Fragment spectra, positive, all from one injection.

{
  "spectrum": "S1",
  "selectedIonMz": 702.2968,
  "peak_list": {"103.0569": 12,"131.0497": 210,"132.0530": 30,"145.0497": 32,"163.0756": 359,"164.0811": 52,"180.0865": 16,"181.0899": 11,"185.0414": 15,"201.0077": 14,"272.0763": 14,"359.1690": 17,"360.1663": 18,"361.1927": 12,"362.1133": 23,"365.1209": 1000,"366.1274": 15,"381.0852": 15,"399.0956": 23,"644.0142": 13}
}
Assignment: Best ion formula, uncertain: C32H48NO16+. Another ion of the same compound would help confirm this. Estimated probability 0.56. Observed at 2.0 min.
Fragment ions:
131.0497: C9H7O+
163.0756: C10H11O2+

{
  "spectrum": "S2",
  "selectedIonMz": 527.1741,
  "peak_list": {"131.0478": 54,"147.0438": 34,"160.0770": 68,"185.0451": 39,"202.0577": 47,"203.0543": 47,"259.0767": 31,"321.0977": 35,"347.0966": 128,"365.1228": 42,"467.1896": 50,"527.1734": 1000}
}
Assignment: Tentatively COc1cc(C=CCO)ccc1OC1OC(COC2OC(CO)C(O)C(O)C2O)C(O)C(O)C1O or a related isomer (C22H32O13, [M+Na]+). Estimated probability 0.65. Observed at 1.7 min.
Fragment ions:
131.0478: C7H8NaO+
147.0438: C9H7O2+
185.0451: C8H9O5+
259.0767: C18H11O2+
365.1228: C16H22NaO8+ (C6H10O5 lost)
527.1734: C22H32NaO13+ (precursor)
Possible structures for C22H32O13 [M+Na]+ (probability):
COc1cc(C=CCO)ccc1OC1OC(COC2OC(CO)C(O)C(O)C2O)C(O)C(O)C1O: 0.65
something else: 0.35

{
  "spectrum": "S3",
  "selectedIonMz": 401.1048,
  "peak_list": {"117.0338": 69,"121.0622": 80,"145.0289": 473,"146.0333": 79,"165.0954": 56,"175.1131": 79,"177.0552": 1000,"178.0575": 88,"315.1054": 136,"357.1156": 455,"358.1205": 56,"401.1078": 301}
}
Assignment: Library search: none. No confident formula. Precursor loses CO2 to 357.1156, C3H2O3 to 315.1054. Observed at 1.7 min.

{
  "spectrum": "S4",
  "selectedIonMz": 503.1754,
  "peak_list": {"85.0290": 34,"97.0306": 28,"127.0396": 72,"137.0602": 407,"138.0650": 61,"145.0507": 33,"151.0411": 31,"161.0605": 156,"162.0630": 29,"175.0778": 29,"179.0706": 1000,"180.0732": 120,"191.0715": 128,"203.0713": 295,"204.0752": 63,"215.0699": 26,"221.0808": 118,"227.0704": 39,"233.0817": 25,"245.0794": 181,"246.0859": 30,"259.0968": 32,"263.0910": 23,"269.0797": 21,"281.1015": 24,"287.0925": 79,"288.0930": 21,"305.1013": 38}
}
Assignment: Best ion formula, uncertain: C22H31O13+. Estimated probability 0.68. Observed at 3.1 min.
Fragment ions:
127.0396: C6H7O3+
137.0602: C8H9O2+
161.0605: C10H9O2+
179.0706: C10H11O3+
191.0715: C11H11O3+
203.0713: C12H11O3+
221.0808: C12H13O4+

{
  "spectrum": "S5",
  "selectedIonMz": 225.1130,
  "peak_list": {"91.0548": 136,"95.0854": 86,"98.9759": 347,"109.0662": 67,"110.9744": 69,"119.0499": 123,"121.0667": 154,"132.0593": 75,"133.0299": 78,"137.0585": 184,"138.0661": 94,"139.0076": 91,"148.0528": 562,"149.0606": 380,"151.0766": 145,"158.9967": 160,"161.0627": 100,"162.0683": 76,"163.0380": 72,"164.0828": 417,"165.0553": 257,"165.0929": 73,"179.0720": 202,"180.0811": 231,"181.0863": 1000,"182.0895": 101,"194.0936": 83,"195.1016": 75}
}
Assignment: Likely formula C12H16O4 ([M+H]+, ion C12H17O4+). Estimated probability 0.71. Observed at 2.9 min.
Fragment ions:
91.0548: C7H7+ (C5H10O4 lost)
95.0854: C7H11+ (C5H6O4 lost)
109.0662: C7H9O+ (C5H8O3 lost)
119.0499: C8H7O+ (C4H10O3 lost)
149.0606: C9H9O2+ (C3H8O2 lost)
151.0766: C9H11O2+ (C3H6O2 lost)
165.0553: C9H9O3+ (C3H8O lost)
165.0929: C10H13O2+ (C2H4O2 lost)
179.0720: C10H11O3+ (C2H6O lost)
181.0863: C10H13O3+ (C2H4O lost)
195.1016: C11H15O3+ (CH2O lost)
Possible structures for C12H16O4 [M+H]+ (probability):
3-(3,4,5-trimethoxyphenyl)propanal, COc1cc(CCC=O)cc(OC)c1OC: 0.13
something else: 0.87

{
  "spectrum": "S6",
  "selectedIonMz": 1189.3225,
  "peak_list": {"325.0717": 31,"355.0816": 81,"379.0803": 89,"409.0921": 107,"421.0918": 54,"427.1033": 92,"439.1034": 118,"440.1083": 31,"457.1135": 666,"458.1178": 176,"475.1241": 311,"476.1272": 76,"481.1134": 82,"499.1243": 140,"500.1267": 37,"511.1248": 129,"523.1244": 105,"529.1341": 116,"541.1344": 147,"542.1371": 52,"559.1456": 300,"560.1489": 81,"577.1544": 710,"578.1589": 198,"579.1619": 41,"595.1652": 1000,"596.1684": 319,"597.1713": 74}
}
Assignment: Composition C54H61O30+; not identified further. Some main peaks are unassigned, so the spectrum may be mixed. Observed at 3.4 min.

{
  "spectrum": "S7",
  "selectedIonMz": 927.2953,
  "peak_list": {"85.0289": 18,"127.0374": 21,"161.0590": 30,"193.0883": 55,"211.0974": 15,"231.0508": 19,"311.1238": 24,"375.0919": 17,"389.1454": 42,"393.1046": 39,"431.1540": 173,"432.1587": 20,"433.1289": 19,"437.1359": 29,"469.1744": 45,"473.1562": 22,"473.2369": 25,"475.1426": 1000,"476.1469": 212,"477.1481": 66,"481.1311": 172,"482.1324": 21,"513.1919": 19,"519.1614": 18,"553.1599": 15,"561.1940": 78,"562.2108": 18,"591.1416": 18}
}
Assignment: Likely formula C18H28O13 ([2M+Na]+, ion C36H56NaO26+). Another ion of the same compound would help confirm this. Estimated probability 0.87. Observed at 3.3 min.
Fragment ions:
193.0883: C11H13O3+
469.1744: C22H29O11+

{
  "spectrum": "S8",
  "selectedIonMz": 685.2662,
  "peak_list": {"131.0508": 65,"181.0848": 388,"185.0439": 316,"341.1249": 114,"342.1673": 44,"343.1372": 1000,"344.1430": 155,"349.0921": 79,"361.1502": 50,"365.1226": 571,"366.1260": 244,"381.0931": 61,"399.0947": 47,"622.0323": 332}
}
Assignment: Possibly a dimer of the ion at 343.1372. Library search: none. Ranked ion formulas (unconfirmed): C37H42NaO11+ (91% of fragment height). Observed at 2.2 min.

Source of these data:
Source given for the study: food metagenome
MS platform: maXis
Extract: ethanol
Method: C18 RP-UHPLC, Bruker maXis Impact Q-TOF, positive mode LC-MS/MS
Material: food and beverage
Study: Global Foodomics dataset 3500
